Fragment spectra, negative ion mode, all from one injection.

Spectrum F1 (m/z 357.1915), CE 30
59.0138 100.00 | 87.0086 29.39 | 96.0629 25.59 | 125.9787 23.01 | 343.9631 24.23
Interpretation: Ion formula probably C18H29O7-. The spectrum may be mixed. Retention time: 14.8 min.
Fragment ions: m/z 59.0138 C2H3O2- | m/z 87.0086 C3H3O3-

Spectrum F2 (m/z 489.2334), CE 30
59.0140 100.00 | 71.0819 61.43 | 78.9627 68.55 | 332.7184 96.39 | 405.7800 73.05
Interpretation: Ion formula probably C23H37O11-. This scan alone may not settle the call. Some main peaks are unassigned, so the spectrum may be mixed. The spectrum may be mixed. Retention time: 14.7 min.

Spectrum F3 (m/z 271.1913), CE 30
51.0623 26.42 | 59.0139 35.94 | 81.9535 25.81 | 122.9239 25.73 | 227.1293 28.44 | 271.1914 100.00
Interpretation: Ion formula probably C15H27O4-. The spectrum may be mixed. Retention time: 14.7 min.

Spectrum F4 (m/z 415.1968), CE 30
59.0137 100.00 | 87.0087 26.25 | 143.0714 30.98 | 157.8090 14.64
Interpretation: Ion formula probably C20H31O9-. The spectrum may be mixed. Retention time: 14.7 min.
Fragment ions: m/z 59.0137 C2H3O2- | m/z 87.0087 C3H3O3- | m/z 143.0714 C7H11O3-

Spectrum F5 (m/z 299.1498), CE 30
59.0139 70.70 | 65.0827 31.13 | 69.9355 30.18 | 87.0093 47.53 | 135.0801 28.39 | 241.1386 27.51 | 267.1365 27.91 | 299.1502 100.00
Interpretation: Ion formula C15H23O6-; adduct and structure open. This scan alone may not settle the call. The spectrum may be mixed. Retention time: 14.7 min.

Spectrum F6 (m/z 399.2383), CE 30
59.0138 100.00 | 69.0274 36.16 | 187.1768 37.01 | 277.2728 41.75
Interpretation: Ion formula probably C21H35O7-. Some main peaks are unassigned, so the spectrum may be mixed. The spectrum may be mixed. Retention time: 14.7 min.

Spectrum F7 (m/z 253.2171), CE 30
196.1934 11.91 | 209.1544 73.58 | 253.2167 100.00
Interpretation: C16H29O2-; most likely C16H30O2 as [M-H]-. No structure assigned. This scan alone may not settle the call. The spectrum may be mixed. Retention time: 14.7 min.
Fragment ions: m/z 209.1544 C13H21O2- | m/z 253.2167 C16H29O2- (precursor)

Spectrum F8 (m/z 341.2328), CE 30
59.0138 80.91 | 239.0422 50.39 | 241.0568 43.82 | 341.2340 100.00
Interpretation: Ion formula probably C19H33O5-. The spectrum may be mixed. Retention time: 14.7 min.

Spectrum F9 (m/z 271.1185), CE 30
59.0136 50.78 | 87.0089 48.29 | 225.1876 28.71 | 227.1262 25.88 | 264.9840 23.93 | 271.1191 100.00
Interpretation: Ion formula probably C13H19O6-. This scan alone may not settle the call. The spectrum may be mixed. Retention time: 14.7 min.
Fragment ions: m/z 59.0136 C2H3O2- | m/z 87.0089 C3H3O3- | m/z 271.1191 C13H19O6- (precursor)

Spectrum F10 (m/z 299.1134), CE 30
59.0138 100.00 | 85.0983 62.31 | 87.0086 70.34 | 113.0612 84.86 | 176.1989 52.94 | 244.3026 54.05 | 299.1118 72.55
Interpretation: Ion formula probably C14H19O7-. This scan alone may not settle the call. The spectrum may be mixed. Retention time: 14.7 min.
Fragment ions: m/z 59.0138 C2H3O2- | m/z 87.0086 C3H3O3- | m/z 113.0612 C6H9O2- | m/z 299.1118 C14H19O7- (precursor)

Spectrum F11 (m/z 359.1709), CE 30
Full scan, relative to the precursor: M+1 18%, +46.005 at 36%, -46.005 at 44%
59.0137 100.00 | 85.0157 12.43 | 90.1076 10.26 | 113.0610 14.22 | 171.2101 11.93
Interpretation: Ion formula probably C17H27O8-. Retention time: 14.8 min.
Fragment ions: m/z 59.0137 C2H3O2- | m/z 113.0610 C6H9O2-

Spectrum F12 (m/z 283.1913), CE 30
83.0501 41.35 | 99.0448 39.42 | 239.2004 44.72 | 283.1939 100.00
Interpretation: C16H27O4-; most likely C16H28O4 as [M-H]-. No structure assigned. The spectrum may be mixed. Retention time: 14.7 min.
Fragment ions: m/z 83.0501 C5H7O- | m/z 99.0448 C5H7O2- | m/z 283.1939 C16H27O4- (precursor)

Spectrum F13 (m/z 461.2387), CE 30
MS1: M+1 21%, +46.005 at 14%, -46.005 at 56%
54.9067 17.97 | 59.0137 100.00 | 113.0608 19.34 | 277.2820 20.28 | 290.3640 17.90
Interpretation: Ion formula probably C22H37O10-. Retention time: 14.7 min.
Fragment ions: m/z 59.0137 C2H3O2- | m/z 113.0608 C6H9O2-

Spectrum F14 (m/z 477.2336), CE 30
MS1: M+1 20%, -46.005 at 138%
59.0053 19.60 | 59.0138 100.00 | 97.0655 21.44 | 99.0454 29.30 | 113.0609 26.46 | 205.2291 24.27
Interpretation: Ion formula probably C22H37O11-. Retention time: 14.7 min.
Fragment ions: m/z 59.0138 C2H3O2- | m/z 97.0655 C6H9O- | m/z 99.0454 C5H7O2- | m/z 113.0609 C6H9O2-

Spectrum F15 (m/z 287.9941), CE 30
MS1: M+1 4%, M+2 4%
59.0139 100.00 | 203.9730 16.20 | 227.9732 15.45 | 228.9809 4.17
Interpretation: Losses from the precursor: C2H4O2 to 227.9732. Formula candidates: C8H8N3O5P2- 0.46; C6H11NO8PS- 0.17. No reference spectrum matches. Retention time: 14.7 min.

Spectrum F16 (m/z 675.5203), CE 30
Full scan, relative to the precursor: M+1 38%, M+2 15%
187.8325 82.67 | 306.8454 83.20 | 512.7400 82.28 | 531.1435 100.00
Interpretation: Reads as inorganic or metal-containing ion. Retention time: 14.7 min.

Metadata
Source: Caenorhabditis elegans
Acquired on: Thermo Orbitrap ID-X Tribrid
Method: negative mode lipidomics, C18
Material: whole worms (day 1 adults)
Medium: NGM plates with OP50, 51 mM NaCl
Genotype: wild type
Time: day 1 adult
Sample: sample source: C.Elegans tissue
Study: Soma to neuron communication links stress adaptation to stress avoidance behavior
